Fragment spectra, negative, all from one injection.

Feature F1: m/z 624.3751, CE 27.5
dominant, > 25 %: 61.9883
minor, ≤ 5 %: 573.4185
Tentative composition C33H54NO10-.

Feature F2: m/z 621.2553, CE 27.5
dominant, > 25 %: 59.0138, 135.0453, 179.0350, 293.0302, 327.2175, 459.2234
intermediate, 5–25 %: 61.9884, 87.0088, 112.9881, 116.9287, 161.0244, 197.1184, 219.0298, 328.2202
The ion is C31H41O13-.
Peaks: 293.0302 = C13H9O8-; 219.0298 = C11H7O5-; 197.1184 = C11H17O3-; 179.0350 = C9H7O4-; 161.0244 = C9H5O3-; 135.0453 = C8H7O2-; 112.9881 = C4HO4-; 87.0088 = C3H3O3-; 59.0138 = C2H3O2-

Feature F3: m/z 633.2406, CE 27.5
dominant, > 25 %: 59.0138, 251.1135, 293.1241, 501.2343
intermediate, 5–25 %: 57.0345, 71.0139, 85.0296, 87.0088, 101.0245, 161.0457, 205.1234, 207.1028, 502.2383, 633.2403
Tentative composition C28H41O16-.
Peaks: 633.2403 = C28H41O16- precursor; 501.2343 = C24H37O11-; 293.1241 = C12H21O8-; 251.1135 = C10H19O7-; 207.1028 = C12H15O3-; 205.1234 = C13H17O2-; 161.0457 = C6H9O5-; 101.0245 = C4H5O3-; 87.0088 = C3H3O3-; 85.0296 = C4H5O2-; 71.0139 = C3H3O2-; 59.0138 = C2H3O2-; 57.0345 = C3H5O-

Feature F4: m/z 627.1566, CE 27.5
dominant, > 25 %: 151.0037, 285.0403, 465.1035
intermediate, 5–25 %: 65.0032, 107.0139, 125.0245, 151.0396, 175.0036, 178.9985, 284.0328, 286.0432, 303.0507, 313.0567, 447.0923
Tentatively O=C1c2c(O)cc(OC3OC(CO)C(O)C(O)C3O)cc2OC(c2ccc(O)c(O)c2)C1OC1OC(CO)C(O)C(O)C1O or a related isomer (C27H32O17, [M-H]-). Likely class: Flavonoids.
Peaks: 313.0567 = C13H13O9-; 285.0403 = C15H9O6-; 284.0328 = C15H8O6-•; 151.0396 = C8H7O3-; 125.0245 = C6H5O3-; 65.0032 = C4HO-
Possible structures for C27H32O17 [M-H]- (probability): O=C1c2c(O)cc(OC3OC(CO)C(O)C(O)C3O)cc2OC(c2ccc(O)c(O)c2)C1OC1OC(CO)C(O)C(O)C1O 33%; O=C1c2c(OC3OC(CO)C(O)C(O)C3O)cc(O)cc2OC(c2ccc(O)c(O)c2)C1OC1OC(CO)C(O)C(O)C1O (in silico) 5%; none of these 62%

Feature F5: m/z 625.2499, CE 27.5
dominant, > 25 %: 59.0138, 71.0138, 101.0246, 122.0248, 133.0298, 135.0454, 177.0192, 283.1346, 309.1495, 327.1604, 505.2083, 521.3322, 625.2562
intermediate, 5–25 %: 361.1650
Tentative composition C30H41O14-.
Peaks: 625.2562 = C30H41O14- precursor; 505.2083 = C26H33O10-; 327.1604 = C20H23O4-; 309.1495 = C20H21O3-; 283.1346 = C18H19O3-; 177.0192 = C9H5O4-; 135.0454 = C8H7O2-; 133.0298 = C8H5O2-; 101.0246 = C4H5O3-; 71.0138 = C3H3O2-; 59.0138 = C2H3O2-

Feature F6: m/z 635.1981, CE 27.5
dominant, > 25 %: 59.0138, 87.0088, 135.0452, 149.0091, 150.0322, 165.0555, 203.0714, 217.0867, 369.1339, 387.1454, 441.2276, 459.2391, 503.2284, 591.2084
Tentative composition C30H35O15-.
Peaks: 591.2084 = C29H35O13- loss of CO2; 387.1454 = C21H23O7-; 217.0867 = C13H13O3-; 203.0714 = C12H11O3-; 165.0555 = C9H9O3-; 150.0322 = C8H6O3-•; 149.0091 = C4H5O6-; 135.0452 = C8H7O2-; 87.0088 = C3H3O3-; 59.0138 = C2H3O2-

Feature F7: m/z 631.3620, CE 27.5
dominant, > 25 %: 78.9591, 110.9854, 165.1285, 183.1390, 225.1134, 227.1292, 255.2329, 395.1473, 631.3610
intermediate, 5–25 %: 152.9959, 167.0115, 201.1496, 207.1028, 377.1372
The ion is C32H56O10P-.
Peaks: 631.3610 = C32H56O10P- precursor; 377.1372 = C16H26O8P-; 255.2329 = C16H31O2-; 227.1292 = C12H19O4-; 225.1134 = C12H17O4-; 207.1028 = C12H15O3-; 201.1496 = C11H21O3-; 183.1390 = C11H19O2-; 167.0115 = C4H8O5P-; 165.1285 = C11H17O-; 152.9959 = C3H6O5P-; 110.9854 = CH4O4P-; 78.9591 = O3P-

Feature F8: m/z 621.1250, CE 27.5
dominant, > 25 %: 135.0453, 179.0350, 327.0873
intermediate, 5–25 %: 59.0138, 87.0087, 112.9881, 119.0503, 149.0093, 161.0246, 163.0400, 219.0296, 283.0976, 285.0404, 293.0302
Tentative composition C31H25O14-.
Peaks: 327.0873 = C18H15O6-; 293.0302 = C13H9O8-; 285.0404 = C15H9O6-; 283.0976 = C17H15O4-; 219.0296 = C11H7O5-; 179.0350 = C9H7O4-; 163.0400 = C9H7O3-; 161.0246 = C9H5O3-; 149.0093 = C4H5O6-; 135.0453 = C8H7O2-; 119.0503 = C8H7O-; 112.9881 = C4HO4-; 87.0087 = C3H3O3-; 59.0138 = C2H3O2-

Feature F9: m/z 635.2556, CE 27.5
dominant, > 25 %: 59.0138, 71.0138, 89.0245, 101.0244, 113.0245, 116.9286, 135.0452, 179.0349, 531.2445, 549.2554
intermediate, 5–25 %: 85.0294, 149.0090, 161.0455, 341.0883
Likely formula C28H44O16 ([M-H]-, ion C28H43O16-).
Peaks: 549.2554 = C25H41O13- loss of C3H2O3; 341.0883 = C15H17O9-; 179.0349 = C9H7O4-; 161.0455 = C6H9O5-; 149.0090 = C4H5O6-; 135.0452 = C8H7O2-; 113.0245 = C5H5O3-; 101.0244 = C4H5O3-; 89.0245 = C3H5O3-; 85.0294 = C4H5O2-; 71.0138 = C3H3O2-; 59.0138 = C2H3O2-

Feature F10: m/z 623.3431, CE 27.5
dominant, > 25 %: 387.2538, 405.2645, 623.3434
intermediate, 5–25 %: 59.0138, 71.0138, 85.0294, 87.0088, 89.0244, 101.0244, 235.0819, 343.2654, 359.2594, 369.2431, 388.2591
By mass alone: 101.0244 C4H5O3-, 89.0244 C3H5O3-, 87.0088 C3H3O3-, 85.0294 C4H5O2-, 71.0138 C3H3O2-, 59.0138 C2H3O2-. Possible markers: 89.0244 (lactate).

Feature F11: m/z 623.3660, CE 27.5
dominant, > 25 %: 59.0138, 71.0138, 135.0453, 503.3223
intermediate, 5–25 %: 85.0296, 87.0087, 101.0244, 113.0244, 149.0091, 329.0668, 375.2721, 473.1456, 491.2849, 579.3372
Tentative formulas, best first: C31H51N4O9-, score 0.23. By mass alone: 113.0244 C5H5O3-, 101.0244 C4H5O3-, 87.0087 C3H3O3-, 85.0296 C4H5O2-, 71.0138 C3H3O2-, 59.0138 C2H3O2-. Possible markers: 113.0244 (hexuronic acid or hexose fragment).

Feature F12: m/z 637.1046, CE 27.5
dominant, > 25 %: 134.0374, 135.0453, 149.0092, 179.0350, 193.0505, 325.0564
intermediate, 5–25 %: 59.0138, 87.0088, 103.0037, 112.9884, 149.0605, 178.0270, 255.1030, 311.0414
Tentative composition C27H25O18-.
Peaks: 325.0564 = C14H13O9-; 311.0414 = C13H11O9-; 255.1030 = C16H15O3-; 193.0505 = C10H9O4-; 179.0350 = C9H7O4-; 149.0605 = C9H9O2-; 149.0092 = C4H5O6-; 135.0453 = C8H7O2-; 134.0374 = C8H6O2-•; 112.9884 = C4HO4-; 103.0037 = C3H3O4-; 87.0088 = C3H3O3-; 59.0138 = C2H3O2-

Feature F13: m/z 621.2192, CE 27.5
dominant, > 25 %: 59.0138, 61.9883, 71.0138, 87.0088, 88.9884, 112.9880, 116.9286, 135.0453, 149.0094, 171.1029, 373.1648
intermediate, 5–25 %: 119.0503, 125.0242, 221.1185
Tentative composition C30H37O14-.
Peaks: 221.1185 = C13H17O3-; 171.1029 = C9H15O3-; 149.0094 = C4H5O6-; 135.0453 = C8H7O2-; 125.0242 = C6H5O3-; 119.0503 = C8H7O-; 112.9880 = C4HO4-; 88.9884 = C2HO4-; 87.0088 = C3H3O3-; 71.0138 = C3H3O2-; 59.0138 = C2H3O2-

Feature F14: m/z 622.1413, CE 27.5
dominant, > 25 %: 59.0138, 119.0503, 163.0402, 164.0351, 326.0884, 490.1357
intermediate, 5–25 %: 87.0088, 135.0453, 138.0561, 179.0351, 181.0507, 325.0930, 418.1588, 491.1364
By mass alone: 138.0561 C7H8NO2-, 119.0503 C8H7O-, 87.0088 C3H3O3-, 59.0138 C2H3O2-.

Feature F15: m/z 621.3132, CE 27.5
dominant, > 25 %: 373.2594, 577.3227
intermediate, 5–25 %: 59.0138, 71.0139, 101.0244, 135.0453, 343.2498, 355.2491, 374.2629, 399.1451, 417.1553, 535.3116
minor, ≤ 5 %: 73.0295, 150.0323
Tentative composition C29H49O14-.

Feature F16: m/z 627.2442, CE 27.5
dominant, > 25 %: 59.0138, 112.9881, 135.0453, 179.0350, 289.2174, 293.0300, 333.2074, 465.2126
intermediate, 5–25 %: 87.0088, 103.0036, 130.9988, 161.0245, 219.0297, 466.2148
By mass alone: 103.0036 C3H3O4-, 87.0088 C3H3O3-, 59.0138 C2H3O2-.

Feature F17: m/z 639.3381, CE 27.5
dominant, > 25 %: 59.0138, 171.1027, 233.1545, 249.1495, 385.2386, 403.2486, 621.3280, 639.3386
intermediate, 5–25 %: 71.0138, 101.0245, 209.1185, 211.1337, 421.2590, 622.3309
Tentative composition C33H51O12-.
Peaks: 639.3386 = C33H51O12- precursor; 621.3280 = C33H49O11- loss of H2O; 385.2386 = C24H33O4-; 249.1495 = C15H21O3-; 233.1545 = C15H21O2-; 211.1337 = C12H19O3-; 209.1185 = C12H17O3-; 171.1027 = C9H15O3-; 101.0245 = C4H5O3-; 71.0138 = C3H3O2-; 59.0138 = C2H3O2-

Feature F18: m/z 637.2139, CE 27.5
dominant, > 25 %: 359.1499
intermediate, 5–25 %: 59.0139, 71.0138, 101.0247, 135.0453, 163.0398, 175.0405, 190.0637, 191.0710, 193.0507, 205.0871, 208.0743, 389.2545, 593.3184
The ion is C30H37O15-.

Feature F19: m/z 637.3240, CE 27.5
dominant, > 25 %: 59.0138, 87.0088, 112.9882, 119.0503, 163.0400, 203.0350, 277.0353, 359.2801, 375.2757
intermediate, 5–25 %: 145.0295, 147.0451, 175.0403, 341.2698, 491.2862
The ion is C33H49O12-.
Peaks: 491.2862 = C24H43O10-; 375.2757 = C20H39O6-; 341.2698 = C20H37O4-; 277.0353 = C13H9O7-; 203.0350 = C11H7O4-; 175.0403 = C10H7O3-; 163.0400 = C9H7O3-; 147.0451 = C9H7O2-; 145.0295 = C9H5O2-; 119.0503 = C8H7O-; 112.9882 = C4HO4-; 87.0088 = C3H3O3-; 59.0138 = C2H3O2-

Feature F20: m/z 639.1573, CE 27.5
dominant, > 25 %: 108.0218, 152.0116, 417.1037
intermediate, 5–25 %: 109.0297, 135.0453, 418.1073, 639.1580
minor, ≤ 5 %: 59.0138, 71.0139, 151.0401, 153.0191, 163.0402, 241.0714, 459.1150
Likely formula C28H32O17 ([M-H]-, ion C28H31O17-).
Peaks: 639.1580 = C28H31O17- precursor; 163.0402 = C9H7O3-; 153.0191 = C7H5O4-; 152.0116 = C7H4O4-•; 135.0453 = C8H7O2-; 109.0297 = C6H5O2-; 108.0218 = C6H4O2-•; 59.0138 = C2H3O2-

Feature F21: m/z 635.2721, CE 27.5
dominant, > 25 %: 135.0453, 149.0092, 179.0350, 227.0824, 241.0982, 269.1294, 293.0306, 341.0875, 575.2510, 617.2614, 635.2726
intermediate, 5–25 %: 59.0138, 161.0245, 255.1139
By mass alone: 59.0138 C2H3O2-.

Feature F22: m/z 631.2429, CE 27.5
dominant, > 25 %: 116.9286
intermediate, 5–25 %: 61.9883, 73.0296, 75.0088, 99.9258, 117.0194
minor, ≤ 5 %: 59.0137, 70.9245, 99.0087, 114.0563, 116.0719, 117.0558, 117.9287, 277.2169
By mass alone: 117.0194 C4H5O4-, 75.0088 C2H3O3-, 73.0296 C3H5O2-.

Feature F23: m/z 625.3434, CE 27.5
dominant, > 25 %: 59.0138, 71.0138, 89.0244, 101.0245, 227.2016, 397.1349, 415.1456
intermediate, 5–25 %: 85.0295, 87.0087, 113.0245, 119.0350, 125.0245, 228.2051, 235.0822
By mass alone: 125.0245 C6H5O3-, 113.0245 C5H5O3-, 101.0245 C4H5O3-, 89.0244 C3H5O3-, 87.0087 C3H3O3-, 85.0295 C4H5O2-, 71.0138 C3H3O2-, 59.0138 C2H3O2-. Possible markers: 89.0244 (lactate).

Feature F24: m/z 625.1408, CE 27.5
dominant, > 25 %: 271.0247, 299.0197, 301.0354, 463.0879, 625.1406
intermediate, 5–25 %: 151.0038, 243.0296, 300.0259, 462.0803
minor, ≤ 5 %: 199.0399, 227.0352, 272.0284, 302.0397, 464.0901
Tentatively q-Gal-glu, O=c1c(OC2OC(CO)C(O)C(O)C2O)c(-c2ccc(O)c(O)c2)oc2cc(OC3OC(CO)C(O)C(O)C3O)cc(O)c12 or a related isomer (C27H30O17, [M-H]-). Likely class: Flavonoids.
Peaks: 625.1406 = C27H29O17- precursor; 462.0803 = C21H18O12-•; 301.0354 = C15H9O7-; 243.0296 = C13H7O5-; 199.0399 = C12H7O3-
Possible structures for C27H30O17 [M-H]- (probability): q-Gal-glu, O=c1c(OC2OC(CO)C(O)C(O)C2O)c(-c2ccc(O)c(O)c2)oc2cc(OC3OC(CO)C(O)C(O)C3O)cc(O)c12 65%; COC1OC(Oc2cc(O)c3c(=O)c(OC4OC(CO)C(O)C(O)C4O)c(-c4ccc(O)c(O)c4)oc3c2)C(O)C(O)C1O 4%; none of these 31%

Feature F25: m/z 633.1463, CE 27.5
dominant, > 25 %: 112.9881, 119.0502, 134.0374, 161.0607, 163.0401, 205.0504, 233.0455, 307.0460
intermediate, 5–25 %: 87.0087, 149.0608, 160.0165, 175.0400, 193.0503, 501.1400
Tentative composition C29H29O16-.
Peaks: 307.0460 = C14H11O8-; 233.0455 = C12H9O5-; 205.0504 = C11H9O4-; 193.0503 = C10H9O4-; 175.0400 = C10H7O3-; 163.0401 = C9H7O3-; 161.0607 = C10H9O2-; 149.0608 = C9H9O2-; 134.0374 = C8H6O2-•; 119.0502 = C8H7O-; 112.9881 = C4HO4-; 87.0087 = C3H3O3-

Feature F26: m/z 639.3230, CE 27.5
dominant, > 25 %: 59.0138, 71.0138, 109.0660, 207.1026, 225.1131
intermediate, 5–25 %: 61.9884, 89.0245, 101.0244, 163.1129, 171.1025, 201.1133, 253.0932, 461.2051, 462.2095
Tentative composition C29H51O15-.
Peaks: 461.2051 = C21H33O11-; 253.0932 = C9H17O8-; 225.1131 = C12H17O4-; 207.1026 = C12H15O3-; 201.1133 = C10H17O4-; 171.1025 = C9H15O3-; 163.1129 = C11H15O-; 109.0660 = C7H9O-; 101.0244 = C4H5O3-; 89.0245 = C3H5O3-; 71.0138 = C3H3O2-; 59.0138 = C2H3O2-

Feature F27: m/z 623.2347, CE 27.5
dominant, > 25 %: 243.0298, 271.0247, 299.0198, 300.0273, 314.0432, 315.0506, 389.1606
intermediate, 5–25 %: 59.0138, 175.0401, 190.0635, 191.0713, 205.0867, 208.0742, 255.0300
Tentative composition C30H39O14-.
Peaks: 389.1606 = C21H25O7-; 314.0432 = C16H10O7-•; 243.0298 = C13H7O5-; 208.0742 = C11H12O4-•; 205.0867 = C12H13O3-; 191.0713 = C11H11O3-; 190.0635 = C11H10O3-•; 175.0401 = C10H7O3-; 59.0138 = C2H3O2-

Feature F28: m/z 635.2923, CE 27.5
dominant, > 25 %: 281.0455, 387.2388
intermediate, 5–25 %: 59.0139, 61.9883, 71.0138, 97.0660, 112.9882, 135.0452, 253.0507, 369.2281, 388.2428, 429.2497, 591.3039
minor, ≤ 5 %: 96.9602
Tentative composition C29H47O15-.
Peaks: 591.3039 = C28H47O13- loss of CO2; 429.2497 = C22H37O8-; 387.2388 = C20H35O7-; 281.0455 = C16H9O5-; 253.0507 = C15H9O4-; 135.0452 = C8H7O2-; 112.9882 = C4HO4-; 97.0660 = C6H9O-; 71.0138 = C3H3O2-; 59.0139 = C2H3O2-

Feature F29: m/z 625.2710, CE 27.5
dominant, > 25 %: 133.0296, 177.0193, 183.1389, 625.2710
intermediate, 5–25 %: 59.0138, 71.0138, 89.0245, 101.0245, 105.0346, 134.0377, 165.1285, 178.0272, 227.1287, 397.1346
Tentative composition C27H45O16-.
Peaks: 625.2710 = C27H45O16- precursor; 227.1287 = C12H19O4-; 183.1389 = C11H19O2-; 178.0272 = C9H6O4-•; 177.0193 = C9H5O4-; 165.1285 = C11H17O-; 134.0377 = C8H6O2-•; 133.0296 = C8H5O2-; 105.0346 = C7H5O-; 101.0245 = C4H5O3-; 89.0245 = C3H5O3-; 71.0138 = C3H3O2-; 59.0138 = C2H3O2-

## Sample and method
Species named by the depositors: Pterocarpus macrocarpus
Mass spectrometer: Q Exactive
Study: Reference metabolome of Pterocarpus macrocarpus, several tissues, redundant spectra removed
